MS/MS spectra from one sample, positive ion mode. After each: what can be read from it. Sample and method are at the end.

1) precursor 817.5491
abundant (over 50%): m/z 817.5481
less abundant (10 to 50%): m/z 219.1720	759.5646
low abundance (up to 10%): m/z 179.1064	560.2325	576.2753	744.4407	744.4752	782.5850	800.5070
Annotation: Best ion formula, uncertain: C48H73N4O7+. This scan alone may not settle the call. RT = 5.9 min

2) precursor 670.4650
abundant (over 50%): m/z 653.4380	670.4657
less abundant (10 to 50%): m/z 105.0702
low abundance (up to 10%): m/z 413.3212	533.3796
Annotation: Tentatively CCCCCCCCCCCCCCCCCC(=O)OCC(O)C1OC(c2ccc(C)cc2)OC2COC(c3ccc(C)cc3)OC21 or a related isomer (C40H60O7, [M+NH4]+). (p = 0.59). RT = 5.8 min.
Peak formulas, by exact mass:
- 105.0702: C8H9+
- 653.4380: C40H61O7+ (loss of NH3)
- 670.4657: C40H64NO7+ precursor
Possible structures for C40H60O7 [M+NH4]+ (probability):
- CCCCCCCCCCCCCCCCCC(=O)OCC(O)C1OC(c2ccc(C)cc2)OC2COC(c3ccc(C)cc3)OC21 0.59
- none of these 0.41

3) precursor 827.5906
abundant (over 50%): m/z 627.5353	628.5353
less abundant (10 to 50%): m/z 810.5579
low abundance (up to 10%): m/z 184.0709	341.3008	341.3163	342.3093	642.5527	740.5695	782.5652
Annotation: Probably PE 40:5;O, C45H80NO9P, as [M+NH4]+. (p = 0.83). RT = 6.1 min.
Peak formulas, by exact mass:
- 782.5652: C44H81NO8P+ (loss of CH3NO)
- 810.5579: C45H81NO9P+ (loss of NH3)

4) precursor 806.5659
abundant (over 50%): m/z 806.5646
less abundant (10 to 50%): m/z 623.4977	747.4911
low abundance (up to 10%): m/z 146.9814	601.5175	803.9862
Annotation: Best ion formula, uncertain: C46H81NO8P+. Class: Glycerophospholipids. (p = 0.78). RT = 6.3 min.
Peak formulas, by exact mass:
- 601.5175: C39H69O4+
- 747.4911: C43H72O8P+ (loss of C3H9N)
- 806.5646: C46H81NO8P+ precursor

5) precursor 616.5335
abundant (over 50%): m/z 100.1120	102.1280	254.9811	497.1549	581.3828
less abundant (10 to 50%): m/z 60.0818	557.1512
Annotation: Fragments with one fitting formula: 102.1280 C6H16N+, 100.1120 C6H14N+, 60.0818 C3H10N+. RT = 7.4 min

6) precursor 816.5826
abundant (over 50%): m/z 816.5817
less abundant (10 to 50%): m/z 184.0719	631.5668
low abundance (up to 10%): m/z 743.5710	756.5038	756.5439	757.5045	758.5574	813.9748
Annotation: Best ion formula, uncertain: C48H83NO7P+. This scan alone may not settle the call. (p = 0.67). RT = 6.5 min.
Peak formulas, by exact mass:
- 184.0719: C5H15NO4P+
- 743.5710: C46H80O5P+ (loss of C2H3NO2)
- 816.5817: C48H83NO7P+ precursor

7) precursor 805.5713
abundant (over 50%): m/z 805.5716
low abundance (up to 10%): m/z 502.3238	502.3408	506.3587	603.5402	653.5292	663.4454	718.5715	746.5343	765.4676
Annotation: Best ion formula, uncertain: C42H82N2O10P+. (p = 0.56). RT = 6.8 min.
Peak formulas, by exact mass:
- 506.3587: C26H53NO6P+
- 718.5715: C40H81NO7P+ (loss of C2HNO3)
- 746.5343: C40H77NO9P+ (loss of C2H5NO)
- 805.5716: C42H82N2O10P+ precursor

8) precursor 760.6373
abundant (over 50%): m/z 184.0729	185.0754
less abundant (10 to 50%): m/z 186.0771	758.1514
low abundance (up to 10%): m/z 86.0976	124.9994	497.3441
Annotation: [M+H]+ of SM 38:1;O2, C43H87N2O6P. The selected precursor is its M+1 isotope peak. (p = 0.92). RT = 6.2 min

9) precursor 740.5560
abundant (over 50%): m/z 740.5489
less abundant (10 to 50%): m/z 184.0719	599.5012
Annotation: Formula candidates: C42H79NO7P+ (score 0.61, explains 89%). The first would be C42H78NO7P as [M+H]+. Assuming C42H79NO7P+: main product ions: 599.5012 C39H67O4+, 184.0719 C5H15NO4P+. RT = 6.0 min

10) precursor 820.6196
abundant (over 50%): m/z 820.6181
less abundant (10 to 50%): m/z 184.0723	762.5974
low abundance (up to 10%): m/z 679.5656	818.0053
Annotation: Best ion formula, uncertain: C48H87NO7P+. This scan alone may not settle the call. RT = 7.0 min

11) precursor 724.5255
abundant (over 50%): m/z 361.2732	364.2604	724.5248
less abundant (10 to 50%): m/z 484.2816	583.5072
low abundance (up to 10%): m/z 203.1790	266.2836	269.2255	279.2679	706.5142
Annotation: A weak lead: PE O-36:5, C41H74NO7P, [M+H]+. (p = 0.59). RT = 6.6 min.
Peak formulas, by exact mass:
- 203.1790: C15H23+
- 266.2836: C18H36N+
- 269.2255: C20H29+
- 279.2679: C19H35O+
- 361.2732: C23H37O3+
- 484.2816: C25H43NO6P+
- 583.5072: C39H67O3+
- 706.5142: C41H73NO6P+ (loss of H2O)
- 724.5248: C41H75NO7P+ precursor

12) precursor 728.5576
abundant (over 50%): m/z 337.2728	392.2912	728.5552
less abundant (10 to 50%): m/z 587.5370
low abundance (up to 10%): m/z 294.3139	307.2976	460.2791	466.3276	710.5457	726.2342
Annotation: A weak lead: PE O-36:3, C41H78NO7P, [M+H]+. (p = 0.52). RT = 7.3 min.
Peak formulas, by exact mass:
- 294.3139: C20H40N+
- 307.2976: C21H39O+
- 337.2728: C21H37O3+
- 460.2791: C23H43NO6P+
- 587.5370: C39H71O3+
- 710.5457: C41H77NO6P+ (loss of H2O)
- 728.5552: C41H79NO7P+ precursor

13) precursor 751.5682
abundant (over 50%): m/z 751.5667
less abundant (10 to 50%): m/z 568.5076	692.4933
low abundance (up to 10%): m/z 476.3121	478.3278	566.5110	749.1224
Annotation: Ion C41H81N2NaO6P+, likely [M+Na]+ of C41H81N2O6P; structure open. Class: Sphingolipids. (p = 0.96). RT = 6.0 min.
Peak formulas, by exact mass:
- 692.4933: C38H72NNaO6P+ (loss of C3H9N)
- 751.5667: C41H81N2NaO6P+ precursor

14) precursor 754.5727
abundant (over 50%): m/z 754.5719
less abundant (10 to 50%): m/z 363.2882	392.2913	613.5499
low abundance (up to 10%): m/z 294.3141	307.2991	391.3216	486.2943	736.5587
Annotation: A weak lead: PE O-38:4, C43H80NO7P, [M+H]+. (p = 0.60). RT = 7.5 min.
Peak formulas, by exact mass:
- 363.2882: C23H39O3+
- 486.2943: C25H45NO6P+
- 613.5499: C41H73O3+
- 736.5587: C43H79NO6P+ (loss of H2O)
- 754.5719: C43H81NO7P+ precursor

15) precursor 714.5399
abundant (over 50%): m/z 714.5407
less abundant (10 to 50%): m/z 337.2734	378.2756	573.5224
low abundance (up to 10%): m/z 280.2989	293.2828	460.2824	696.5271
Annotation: Best ion formula, uncertain: C40H77NO7P+. RT = 7.0 min.
Peak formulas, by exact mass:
- 293.2828: C20H37O+
- 337.2734: C21H37O3+
- 460.2824: C23H43NO6P+
- 573.5224: C38H69O3+
- 714.5407: C40H77NO7P+ precursor

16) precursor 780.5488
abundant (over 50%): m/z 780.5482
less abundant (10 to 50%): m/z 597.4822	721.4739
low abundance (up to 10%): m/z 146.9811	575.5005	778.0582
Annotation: Ion C42H80NNaO8P+, likely [M+Na]+ of C42H80NO8P; structure open. (p = 0.80). RT = 6.2 min.
Peak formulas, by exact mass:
- 146.9811: C2H5NaO4P+
- 721.4739: C39H71NaO8P+ (loss of C3H9N)
- 780.5482: C42H80NNaO8P+ precursor

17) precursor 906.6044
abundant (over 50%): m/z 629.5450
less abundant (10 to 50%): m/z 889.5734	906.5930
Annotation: A weak lead: PI 38:3, C47H85O13P, [M+NH4]+. (p = 0.50). RT = 6.2 min.
Peak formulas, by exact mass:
- 889.5734: C47H86O13P+ (loss of NH3)

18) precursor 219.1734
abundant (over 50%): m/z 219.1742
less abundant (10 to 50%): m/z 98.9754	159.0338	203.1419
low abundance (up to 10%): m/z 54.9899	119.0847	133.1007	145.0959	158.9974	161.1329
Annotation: Ion formula C15H23O+; adduct and structure open. This scan alone may not settle the call. RT = 5.8 min

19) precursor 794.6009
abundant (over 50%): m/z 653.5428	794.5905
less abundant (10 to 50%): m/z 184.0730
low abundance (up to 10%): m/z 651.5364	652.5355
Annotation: Probably PC O-38:5, C46H84NO7P, as [M+H]+. This scan alone may not settle the call. (p = 0.75). RT = 6.8 min.
Peak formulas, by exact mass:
- 184.0730: C5H15NO4P+
- 651.5364: C43H71O4+

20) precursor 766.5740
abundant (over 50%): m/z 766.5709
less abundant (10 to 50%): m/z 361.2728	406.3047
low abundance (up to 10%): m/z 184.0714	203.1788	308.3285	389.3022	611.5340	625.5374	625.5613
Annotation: Best ion formula, uncertain: C44H81NO7P+. Class: Glycerophospholipids. This scan alone may not settle the call. (p = 0.85). RT = 7.4 min.
Peak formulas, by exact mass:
- 184.0714: C5H15NO4P+
- 203.1788: C15H23+
- 308.3285: C21H42N+
- 361.2728: C23H37O3+
- 389.3022: C25H41O3+
- 406.3047: C21H45NO4P+
- 766.5709: C44H81NO7P+ precursor

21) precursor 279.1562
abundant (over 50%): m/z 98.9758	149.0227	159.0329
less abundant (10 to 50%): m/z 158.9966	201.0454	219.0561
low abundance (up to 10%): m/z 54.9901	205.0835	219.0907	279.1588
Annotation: Reads as calcium adduct ion (CaC10H27N2O4+). (p = 0.73). RT = 7.0 min

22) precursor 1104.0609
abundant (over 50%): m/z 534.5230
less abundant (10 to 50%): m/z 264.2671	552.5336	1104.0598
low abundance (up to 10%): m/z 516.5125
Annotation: Best ion formula, uncertain: C70H139N2O6+. Much of the strong signal is not assigned to this ion. RT = 7.2 min

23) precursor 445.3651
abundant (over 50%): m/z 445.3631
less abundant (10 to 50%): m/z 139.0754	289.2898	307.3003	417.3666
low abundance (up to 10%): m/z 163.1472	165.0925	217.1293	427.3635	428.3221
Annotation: Ion formula C29H49O3+; adduct and structure open. This scan alone may not settle the call. RT = 6.8 min

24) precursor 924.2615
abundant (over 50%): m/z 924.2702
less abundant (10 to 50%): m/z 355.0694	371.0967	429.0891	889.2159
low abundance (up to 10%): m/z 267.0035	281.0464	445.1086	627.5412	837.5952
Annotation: Reads as siloxane background ion. This scan alone may not settle the call. (p = 0.93). RT = 6.9 min

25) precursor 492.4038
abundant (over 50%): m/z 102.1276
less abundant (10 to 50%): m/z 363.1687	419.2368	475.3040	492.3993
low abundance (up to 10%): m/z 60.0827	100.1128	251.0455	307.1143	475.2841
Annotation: Formula candidates: C30H54NO4+ (score 0.14, explains 35%). Fragments with one fitting formula: 102.1276 C6H16N+. RT = 7.3 min

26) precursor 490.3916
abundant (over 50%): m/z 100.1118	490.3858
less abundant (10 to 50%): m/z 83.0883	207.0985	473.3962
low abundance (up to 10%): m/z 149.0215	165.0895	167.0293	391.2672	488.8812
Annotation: Best ion formula, uncertain: C30H52NO4+. This scan alone may not settle the call. RT = 7.3 min

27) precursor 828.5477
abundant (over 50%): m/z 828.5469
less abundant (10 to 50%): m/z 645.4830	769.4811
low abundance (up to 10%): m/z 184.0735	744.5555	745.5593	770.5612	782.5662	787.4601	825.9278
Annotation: Ion C46H80NNaO8P+, likely [M+Na]+ of C46H80NO8P; structure open. Class: Glycerophospholipids. (p = 0.86). RT = 5.9 min.
Peak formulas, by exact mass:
- 769.4811: C43H71NaO8P+ (loss of C3H9N)
- 828.5469: C46H80NNaO8P+ precursor

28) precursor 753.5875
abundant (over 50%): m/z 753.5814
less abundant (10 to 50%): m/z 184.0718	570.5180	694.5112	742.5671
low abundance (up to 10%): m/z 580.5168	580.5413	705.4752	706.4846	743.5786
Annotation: Ion formula C41H83N2NaO6P+; adduct and structure open. RT = 6.5 min

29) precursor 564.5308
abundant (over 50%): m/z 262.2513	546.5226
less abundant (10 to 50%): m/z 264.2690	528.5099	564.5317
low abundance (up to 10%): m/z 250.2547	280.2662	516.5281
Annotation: A weak lead: Cer 36:2;O2, C36H69NO3, [M+H]+. (p = 0.58). RT = 7.0 min.
Peak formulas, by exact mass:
- 262.2513: C18H32N+
- 264.2690: C18H34N+
- 528.5099: C36H66NO+ (loss of 2 H2O)
- 546.5226: C36H68NO2+ (loss of H2O)
- 564.5317: C36H70NO3+ precursor

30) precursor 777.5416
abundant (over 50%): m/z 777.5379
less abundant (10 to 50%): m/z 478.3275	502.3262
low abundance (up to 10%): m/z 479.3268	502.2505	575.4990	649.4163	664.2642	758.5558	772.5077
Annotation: Best ion formula, uncertain: C40H78N2O10P+. This scan alone may not settle the call. (p = 0.68). RT = 6.2 min.
Peak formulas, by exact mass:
- 478.3275: C24H49NO6P+
- 502.3262: C26H49NO6P+
- 777.5379: C40H78N2O10P+ precursor

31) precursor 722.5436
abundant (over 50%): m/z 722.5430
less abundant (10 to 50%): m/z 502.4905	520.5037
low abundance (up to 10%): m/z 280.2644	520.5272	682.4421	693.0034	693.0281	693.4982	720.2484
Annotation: Best ion formula, uncertain: C40H78NNaO6P+. This ion alone may not settle the call. RT = 5.8 min

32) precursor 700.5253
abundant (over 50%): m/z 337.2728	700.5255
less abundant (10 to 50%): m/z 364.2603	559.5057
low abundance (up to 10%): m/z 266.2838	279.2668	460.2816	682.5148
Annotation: A weak lead: PE O-34:3, C39H74NO7P, [M+H]+. (p = 0.58). RT = 6.7 min.
Peak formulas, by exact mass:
- 266.2838: C18H36N+
- 279.2668: C19H35O+
- 337.2728: C21H37O3+
- 460.2816: C23H43NO6P+
- 559.5057: C37H67O3+
- 682.5148: C39H73NO6P+ (loss of H2O)
- 700.5255: C39H75NO7P+ precursor

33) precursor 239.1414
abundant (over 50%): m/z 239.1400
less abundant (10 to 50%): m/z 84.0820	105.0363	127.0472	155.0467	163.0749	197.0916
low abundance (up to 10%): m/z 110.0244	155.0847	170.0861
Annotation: Fragments with one fitting formula: 155.0847 C12H11+, 110.0244 C5H4NO2+. RT = 7.3 min

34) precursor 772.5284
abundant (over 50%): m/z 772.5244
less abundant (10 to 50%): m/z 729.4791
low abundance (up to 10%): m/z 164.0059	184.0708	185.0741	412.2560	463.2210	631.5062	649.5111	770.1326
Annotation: Best ion formula, uncertain: C43H76NNaO7P+. Class: Glycerophospholipids. (p = 0.79). RT = 6.8 min.
Peak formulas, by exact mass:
- 412.2560: C20H40NNaO4P+
- 729.4791: C41H71NaO7P+ (loss of C2H5N)
- 772.5244: C43H76NNaO7P+ precursor

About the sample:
Organism: Homo sapiens
Material: plasma
Project: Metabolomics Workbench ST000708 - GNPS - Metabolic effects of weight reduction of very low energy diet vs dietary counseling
